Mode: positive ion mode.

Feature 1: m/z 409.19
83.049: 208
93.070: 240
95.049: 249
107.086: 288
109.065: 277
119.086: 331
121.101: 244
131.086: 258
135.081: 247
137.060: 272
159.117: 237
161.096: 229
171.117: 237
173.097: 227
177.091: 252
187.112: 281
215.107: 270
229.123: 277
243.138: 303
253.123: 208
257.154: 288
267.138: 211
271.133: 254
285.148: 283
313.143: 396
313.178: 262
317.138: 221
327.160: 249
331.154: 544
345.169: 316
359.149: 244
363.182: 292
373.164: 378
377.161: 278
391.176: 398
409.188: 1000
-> Small ions: 171.117 C13H15+, 159.117 C12H15+, 135.081 C9H11O+, 131.086 C10H11+, 121.101 C9H13+, 119.086 C9H11+, 109.065 C7H9O+, 107.086 C8H11+, 95.049 C6H7O+, 93.070 C7H9+, 83.049 C5H7O+. No formula scored well. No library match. Eluted at 439 s.

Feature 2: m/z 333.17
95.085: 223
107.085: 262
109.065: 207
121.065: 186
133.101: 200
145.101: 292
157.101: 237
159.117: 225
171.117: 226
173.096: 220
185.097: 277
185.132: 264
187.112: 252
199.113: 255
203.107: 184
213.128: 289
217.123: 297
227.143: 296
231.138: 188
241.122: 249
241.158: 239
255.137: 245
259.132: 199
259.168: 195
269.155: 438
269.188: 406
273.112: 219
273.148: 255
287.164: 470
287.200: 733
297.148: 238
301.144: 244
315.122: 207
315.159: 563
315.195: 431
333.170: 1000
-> Small ions: 171.117 C13H15+, 159.117 C12H15+, 157.101 C12H13+, 145.101 C11H13+, 133.101 C10H13+, 121.065 C8H9O+, 109.065 C7H9O+, 107.085 C8H11+, 95.085 C7H11+. No formula scored well. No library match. Eluted at 452 s.

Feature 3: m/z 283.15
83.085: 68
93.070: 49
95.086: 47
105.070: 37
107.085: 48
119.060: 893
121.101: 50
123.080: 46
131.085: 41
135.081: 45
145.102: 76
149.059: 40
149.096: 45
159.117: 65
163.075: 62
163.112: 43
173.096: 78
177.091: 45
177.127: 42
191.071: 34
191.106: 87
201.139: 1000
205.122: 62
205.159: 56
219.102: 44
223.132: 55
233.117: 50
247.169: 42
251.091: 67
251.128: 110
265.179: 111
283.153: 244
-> Small ions: 159.117 C12H15+, 145.102 C11H13+, 121.101 C9H13+, 83.085 C6H11+. No formula scored well. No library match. Eluted at 461 s.

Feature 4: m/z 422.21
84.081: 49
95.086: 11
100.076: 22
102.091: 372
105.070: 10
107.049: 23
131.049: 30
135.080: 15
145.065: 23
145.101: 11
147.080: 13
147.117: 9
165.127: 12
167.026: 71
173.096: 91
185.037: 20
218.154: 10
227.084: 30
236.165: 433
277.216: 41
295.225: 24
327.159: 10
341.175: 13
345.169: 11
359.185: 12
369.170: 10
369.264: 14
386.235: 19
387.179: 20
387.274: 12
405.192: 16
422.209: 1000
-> Small ions: 107.049 C7H7O+, 102.091 C5H12NO+, 100.076 C5H10NO+, 84.081 C5H10N+. No formula scored well. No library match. Eluted at 462 s.

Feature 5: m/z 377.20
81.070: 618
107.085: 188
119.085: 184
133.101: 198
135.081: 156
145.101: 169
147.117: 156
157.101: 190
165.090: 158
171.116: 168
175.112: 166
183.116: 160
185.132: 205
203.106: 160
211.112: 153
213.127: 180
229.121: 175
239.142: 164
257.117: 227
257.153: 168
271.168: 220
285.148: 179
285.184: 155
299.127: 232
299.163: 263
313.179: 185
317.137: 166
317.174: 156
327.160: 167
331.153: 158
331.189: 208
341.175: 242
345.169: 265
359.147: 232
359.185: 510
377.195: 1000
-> Reads as calcium adduct ion (CaC17H36NO3Cl+). Eluted at 468 s.

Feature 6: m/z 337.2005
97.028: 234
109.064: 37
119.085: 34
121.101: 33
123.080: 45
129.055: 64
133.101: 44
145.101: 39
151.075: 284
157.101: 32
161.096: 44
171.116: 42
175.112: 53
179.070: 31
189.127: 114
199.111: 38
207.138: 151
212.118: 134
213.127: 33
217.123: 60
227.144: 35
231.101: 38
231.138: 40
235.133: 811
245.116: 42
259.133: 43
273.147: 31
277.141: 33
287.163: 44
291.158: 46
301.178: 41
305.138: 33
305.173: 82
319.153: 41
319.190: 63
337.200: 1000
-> Small ions: 171.116 C13H15+, 133.101 C10H13+, 129.055 C6H9O3+, 123.080 C8H11O+, 97.028 C5H5O2+. No formula scored well. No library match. Eluted at 478 s.

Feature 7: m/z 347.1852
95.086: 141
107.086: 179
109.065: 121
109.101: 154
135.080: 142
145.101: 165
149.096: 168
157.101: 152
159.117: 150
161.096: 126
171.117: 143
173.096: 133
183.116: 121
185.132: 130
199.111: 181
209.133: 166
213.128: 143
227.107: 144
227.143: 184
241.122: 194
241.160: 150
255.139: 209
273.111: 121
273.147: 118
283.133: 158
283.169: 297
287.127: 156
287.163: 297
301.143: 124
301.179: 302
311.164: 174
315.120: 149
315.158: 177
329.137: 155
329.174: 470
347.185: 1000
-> Small ions: 171.117 C13H15+, 159.117 C12H15+, 157.101 C12H13+, 149.096 C10H13O+, 145.101 C11H13+, 135.080 C9H11O+, 109.101 C8H13+, 109.065 C7H9O+, 107.086 C8H11+, 95.086 C7H11+. No formula scored well. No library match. Eluted at 478 s.

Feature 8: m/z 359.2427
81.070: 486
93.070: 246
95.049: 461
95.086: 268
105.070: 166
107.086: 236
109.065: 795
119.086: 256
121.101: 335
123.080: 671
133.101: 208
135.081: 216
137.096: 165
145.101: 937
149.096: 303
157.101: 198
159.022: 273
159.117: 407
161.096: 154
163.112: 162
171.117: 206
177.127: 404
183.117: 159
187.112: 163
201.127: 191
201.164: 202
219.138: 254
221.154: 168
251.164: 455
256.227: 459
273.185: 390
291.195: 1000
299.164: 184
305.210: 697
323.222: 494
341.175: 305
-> Small ions: 159.117 C12H15+, 157.101 C12H13+, 149.096 C10H13O+, 145.101 C11H13+, 137.096 C9H13O+, 135.081 C9H11O+, 133.101 C10H13+, 123.080 C8H11O+, 121.101 C9H13+, 119.086 C9H11+, 109.065 C7H9O+, 107.086 C8H11+, 105.070 C8H9+, 95.086 C7H11+, 95.049 C6H7O+, 93.070 C7H9+, 81.070 C6H9+. No formula scored well. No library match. Eluted at 479 s.

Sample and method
Source given for the study: environmental samples
Mass spectrometer: Q Exactive
Preparation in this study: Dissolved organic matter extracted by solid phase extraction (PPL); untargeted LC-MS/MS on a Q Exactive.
Setting: coral reef incubation experiment
Extract: solid phase extraction PPL
Material: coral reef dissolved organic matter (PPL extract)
Title: Coral reef DOM - REACTOME Hawaii 2017
Tags: Coral, Incubation, Marine DOM
